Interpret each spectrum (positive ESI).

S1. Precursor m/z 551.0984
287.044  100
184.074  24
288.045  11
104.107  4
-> [2M+Na]+ of C13H13O4P; best candidate, uncertain: methyl diphenyl phosphate, COP(=O)(Oc1ccccc1)Oc1ccccc1. Another ion of the same compound would help confirm this. (p = 0.56). tR 302 s.

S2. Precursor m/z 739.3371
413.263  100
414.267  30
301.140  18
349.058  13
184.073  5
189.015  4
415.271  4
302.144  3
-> Formula: undetermined. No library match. tR 363 s.

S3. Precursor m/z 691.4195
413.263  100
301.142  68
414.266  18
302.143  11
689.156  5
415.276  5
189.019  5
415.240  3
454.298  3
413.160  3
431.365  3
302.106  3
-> Ion C40H60NaO8+, likely [M+Na]+ of C40H60O8; structure open. (p = 0.80). tR 754 s.

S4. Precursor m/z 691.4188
413.264  100
301.137  80 (C16H22NaO4+)
414.272  17
302.144  17
303.153  8 (C16H24NaO4+)
622.018  5
338.987  5
413.156  5
689.165  5
414.164  5
343.152  5
188.998  4
302.044  4
540.003  4
342.125  4
171.009  4
353.105  4 (C20H17O6+)
331.895  4
476.959  4
359.923  4
-> Ion C40H60NaO8+, likely [M+Na]+ of C40H60O8; structure open. (p = 0.71). tR 818 s.
Structure candidates for C40H60O8 [M+Na]+, most likely first: CCC(C)C(=O)c1c(O)c(CC=C(C)C)c(O)c(C(CCCCC(C)C)c2c(O)c(CC=C(C)C)c(O)c(C(O)C(C)CC)c2O)c1O (in silico), p=0.12; none of these, p=0.88

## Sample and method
Source given for the study: animalia
Instrument: maXis
Preparation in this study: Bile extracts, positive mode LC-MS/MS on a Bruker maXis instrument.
Material: bile
Method: positive mode LC-MS/MS, maXis
Project: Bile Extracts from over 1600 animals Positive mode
Keywords: Bile Acids, Animals, Bile Salts
Repository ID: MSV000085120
